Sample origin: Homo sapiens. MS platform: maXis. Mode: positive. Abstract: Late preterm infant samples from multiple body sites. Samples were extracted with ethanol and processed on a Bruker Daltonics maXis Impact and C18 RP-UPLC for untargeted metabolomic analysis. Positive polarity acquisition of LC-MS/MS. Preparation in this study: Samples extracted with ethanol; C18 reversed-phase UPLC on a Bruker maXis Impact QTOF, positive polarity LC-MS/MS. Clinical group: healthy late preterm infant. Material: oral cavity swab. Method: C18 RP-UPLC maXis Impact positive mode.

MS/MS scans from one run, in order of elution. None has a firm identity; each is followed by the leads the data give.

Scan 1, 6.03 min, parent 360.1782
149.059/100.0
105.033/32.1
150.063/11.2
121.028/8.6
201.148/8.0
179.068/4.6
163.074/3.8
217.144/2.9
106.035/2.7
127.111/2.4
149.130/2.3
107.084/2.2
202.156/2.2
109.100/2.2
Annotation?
Ion formula C20H26NO5+; adduct and structure open. This scan alone may not settle the call.

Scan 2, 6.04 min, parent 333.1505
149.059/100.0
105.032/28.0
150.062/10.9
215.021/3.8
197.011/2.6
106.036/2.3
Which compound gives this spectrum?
Tentatively Diethylene glycol dibenzoate, O=C(OCCOCCOC(=O)c1ccccc1)c1ccccc1 (C18H18O5, [M+NH4]+). What was isolated is the M+1 isotope of that ion.

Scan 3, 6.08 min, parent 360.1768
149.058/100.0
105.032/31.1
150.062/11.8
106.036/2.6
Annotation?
Best ion formula, uncertain: C20H26NO5+. This scan alone may not settle the call.

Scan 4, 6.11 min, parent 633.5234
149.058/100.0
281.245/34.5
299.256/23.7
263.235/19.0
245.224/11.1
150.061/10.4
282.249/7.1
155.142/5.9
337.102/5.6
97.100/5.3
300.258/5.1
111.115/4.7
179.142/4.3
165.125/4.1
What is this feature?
Best ion formula, uncertain: C36H73O8+. This scan alone may not settle the call.
Possible structures for C18H36O4 [2M+H]+ (probability): 9,10-Dihydroxystearic acid, CCCCCCCCC(O)C(O)CCCCCCCC(=O)O (0.30); 1-[(2S,5R)-5-ethyloxolan-2-yl]dodecane-1,4,5-triol, CCCCCCCC(O)C(O)CCC(O)C1CCC(CC)O1 (0.03); something else (0.67)

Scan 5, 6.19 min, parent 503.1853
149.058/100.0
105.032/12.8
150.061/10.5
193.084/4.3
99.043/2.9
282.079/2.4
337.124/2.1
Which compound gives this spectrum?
Best ion formula, uncertain: C26H31O10+. This scan alone may not settle the call. Some main peaks are unassigned, so the spectrum may be mixed.

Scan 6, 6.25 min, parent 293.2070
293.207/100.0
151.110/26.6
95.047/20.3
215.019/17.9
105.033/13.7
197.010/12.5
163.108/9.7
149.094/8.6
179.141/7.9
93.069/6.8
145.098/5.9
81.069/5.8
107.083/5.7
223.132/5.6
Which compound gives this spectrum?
Unknown.

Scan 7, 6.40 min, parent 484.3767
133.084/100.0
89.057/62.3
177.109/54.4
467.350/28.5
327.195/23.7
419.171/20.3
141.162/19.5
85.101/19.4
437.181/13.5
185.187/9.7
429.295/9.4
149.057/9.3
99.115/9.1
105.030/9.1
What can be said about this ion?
Neutral losses: NH3 to 467.350. Small ions: 99.115 C7H15+, 85.101 C6H13+.

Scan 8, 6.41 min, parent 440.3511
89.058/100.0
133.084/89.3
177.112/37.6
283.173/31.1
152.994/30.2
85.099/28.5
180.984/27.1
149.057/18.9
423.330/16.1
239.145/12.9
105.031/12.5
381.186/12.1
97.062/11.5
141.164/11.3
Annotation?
Small ions: 141.164 C10H21+, 89.058 C4H9O2+. Commonly read as 89.058 (polyethylene glycol unit), though other structures fit.

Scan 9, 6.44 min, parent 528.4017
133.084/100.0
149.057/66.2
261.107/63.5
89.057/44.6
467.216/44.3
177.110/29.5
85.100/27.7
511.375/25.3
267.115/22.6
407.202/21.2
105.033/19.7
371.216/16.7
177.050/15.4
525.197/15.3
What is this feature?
Neutral losses: NH3 to 511.375. Small ions: 85.100 C6H13+.

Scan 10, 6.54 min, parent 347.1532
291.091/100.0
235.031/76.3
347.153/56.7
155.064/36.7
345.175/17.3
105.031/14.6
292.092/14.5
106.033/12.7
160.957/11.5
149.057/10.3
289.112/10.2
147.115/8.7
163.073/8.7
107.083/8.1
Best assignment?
Formula candidates: C17H23N4O2S+, score 0.22. Neutral losses: C4H8 to 291.091.

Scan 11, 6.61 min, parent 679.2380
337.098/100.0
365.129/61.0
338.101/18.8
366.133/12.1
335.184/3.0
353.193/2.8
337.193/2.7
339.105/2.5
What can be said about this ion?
Formula candidates: C36H39O13+, score 0.21; C34H40NaO13+, score 0.21; C29H43O18+, score 0.09.

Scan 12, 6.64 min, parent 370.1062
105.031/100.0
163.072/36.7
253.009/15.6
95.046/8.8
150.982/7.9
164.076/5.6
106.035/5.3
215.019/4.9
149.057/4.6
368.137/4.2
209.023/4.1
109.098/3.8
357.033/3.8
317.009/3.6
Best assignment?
Formula candidates: C15H20N3O6S+, score 0.26.

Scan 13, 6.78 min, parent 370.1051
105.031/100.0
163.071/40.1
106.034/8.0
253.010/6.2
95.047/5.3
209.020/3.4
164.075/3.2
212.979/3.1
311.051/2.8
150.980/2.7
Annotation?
Best ion formula, uncertain: C18H21KNO5+. This ion alone may not settle the call.

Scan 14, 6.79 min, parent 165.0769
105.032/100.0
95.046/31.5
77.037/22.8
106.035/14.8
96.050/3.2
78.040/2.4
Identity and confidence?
Formula candidates: C7H9N4O+, score 0.12.

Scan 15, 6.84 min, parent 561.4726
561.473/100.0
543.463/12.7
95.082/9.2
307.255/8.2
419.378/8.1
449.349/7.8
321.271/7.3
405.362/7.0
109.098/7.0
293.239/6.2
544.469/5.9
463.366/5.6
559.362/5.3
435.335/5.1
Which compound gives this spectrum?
Neutral losses: H2O to 543.463.

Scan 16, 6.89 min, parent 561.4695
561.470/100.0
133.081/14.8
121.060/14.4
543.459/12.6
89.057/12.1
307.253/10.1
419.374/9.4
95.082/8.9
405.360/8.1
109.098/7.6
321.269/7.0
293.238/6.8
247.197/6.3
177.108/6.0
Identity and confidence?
Neutral losses: H2O to 543.459.

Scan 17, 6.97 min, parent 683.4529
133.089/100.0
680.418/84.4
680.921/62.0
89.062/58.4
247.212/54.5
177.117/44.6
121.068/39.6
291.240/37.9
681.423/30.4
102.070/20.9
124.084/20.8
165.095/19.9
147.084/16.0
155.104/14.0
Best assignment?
Not annotated.

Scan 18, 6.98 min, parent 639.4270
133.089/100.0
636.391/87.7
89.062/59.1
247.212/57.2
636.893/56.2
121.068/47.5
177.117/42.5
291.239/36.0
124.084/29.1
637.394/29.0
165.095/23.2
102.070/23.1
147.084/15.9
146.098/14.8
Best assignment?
Small ions: 89.062 C4H9O2+. Commonly read as 89.062 (polyethylene glycol unit), though other structures fit.

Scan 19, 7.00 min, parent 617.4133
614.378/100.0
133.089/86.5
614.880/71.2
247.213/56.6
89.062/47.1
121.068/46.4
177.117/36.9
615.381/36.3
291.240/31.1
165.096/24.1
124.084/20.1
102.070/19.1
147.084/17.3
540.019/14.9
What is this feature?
Small ions: 89.062 C4H9O2+. Commonly read as 89.062 (polyethylene glycol unit), though other structures fit.

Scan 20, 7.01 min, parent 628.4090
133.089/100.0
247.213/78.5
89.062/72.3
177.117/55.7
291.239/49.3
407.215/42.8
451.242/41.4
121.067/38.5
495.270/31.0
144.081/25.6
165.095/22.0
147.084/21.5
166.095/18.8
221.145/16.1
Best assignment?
No confident match or formula.

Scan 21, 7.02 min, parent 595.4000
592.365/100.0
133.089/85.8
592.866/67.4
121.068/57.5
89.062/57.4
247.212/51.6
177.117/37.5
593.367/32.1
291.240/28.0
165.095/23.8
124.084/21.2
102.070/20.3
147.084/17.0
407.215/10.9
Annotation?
Unassigned.

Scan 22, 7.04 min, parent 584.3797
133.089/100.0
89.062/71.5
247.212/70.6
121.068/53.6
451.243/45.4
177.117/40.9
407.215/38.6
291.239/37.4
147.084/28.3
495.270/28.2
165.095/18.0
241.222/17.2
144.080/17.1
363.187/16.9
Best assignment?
Small ions: 89.062 C4H9O2+. Commonly read as 89.062 (polyethylene glycol unit), though other structures fit.

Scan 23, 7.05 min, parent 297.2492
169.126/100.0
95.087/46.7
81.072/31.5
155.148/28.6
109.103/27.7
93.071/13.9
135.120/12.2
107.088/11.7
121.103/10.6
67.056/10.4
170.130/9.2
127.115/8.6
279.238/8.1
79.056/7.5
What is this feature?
Small ions: 95.087 C7H11+, 93.071 C7H9+, 81.072 C6H9+.

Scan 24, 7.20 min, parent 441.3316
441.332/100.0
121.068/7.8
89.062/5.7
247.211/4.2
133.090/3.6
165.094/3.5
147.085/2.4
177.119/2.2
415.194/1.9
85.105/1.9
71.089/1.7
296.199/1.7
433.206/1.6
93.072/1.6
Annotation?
Best ion formula, uncertain: C24H45N2O5+. This scan alone may not settle the call.

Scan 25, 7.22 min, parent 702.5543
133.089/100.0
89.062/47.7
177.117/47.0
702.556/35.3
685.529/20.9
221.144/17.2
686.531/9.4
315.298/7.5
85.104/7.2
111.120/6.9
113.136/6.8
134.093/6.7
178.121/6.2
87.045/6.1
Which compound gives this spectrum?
Neutral losses: NH3 to 685.529. Small ions: 89.062 C4H9O2+, 87.045 C4H7O2+. Commonly read as 89.062 (polyethylene glycol unit), though other structures fit.

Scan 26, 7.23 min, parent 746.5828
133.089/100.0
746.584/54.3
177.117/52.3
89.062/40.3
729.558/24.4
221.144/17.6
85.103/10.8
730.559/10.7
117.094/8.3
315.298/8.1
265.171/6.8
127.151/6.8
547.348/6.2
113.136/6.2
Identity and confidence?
Neutral losses: NH3 to 729.558. Small ions: 89.062 C4H9O2+. Commonly read as 89.062 (polyethylene glycol unit), though other structures fit.

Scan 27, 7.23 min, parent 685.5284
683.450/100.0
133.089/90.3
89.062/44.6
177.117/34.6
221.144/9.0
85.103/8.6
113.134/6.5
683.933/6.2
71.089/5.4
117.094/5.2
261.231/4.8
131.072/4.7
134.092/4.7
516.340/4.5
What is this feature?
Small ions: 113.134 C8H17+, 89.062 C4H9O2+, 85.103 C6H13+. Commonly read as 89.062 (polyethylene glycol unit), though other structures fit.

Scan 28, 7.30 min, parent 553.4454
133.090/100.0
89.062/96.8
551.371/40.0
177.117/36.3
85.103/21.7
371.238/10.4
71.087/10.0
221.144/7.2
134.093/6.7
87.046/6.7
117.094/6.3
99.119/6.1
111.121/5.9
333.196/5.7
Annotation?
Best ion formula, uncertain: C28H61N2O8+. This ion alone may not settle the call.

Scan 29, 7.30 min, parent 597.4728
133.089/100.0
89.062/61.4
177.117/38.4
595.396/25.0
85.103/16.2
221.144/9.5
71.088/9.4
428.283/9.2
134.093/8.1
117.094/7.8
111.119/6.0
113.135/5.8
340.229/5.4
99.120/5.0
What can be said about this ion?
Small ions: 111.119 C8H15+, 85.103 C6H13+.
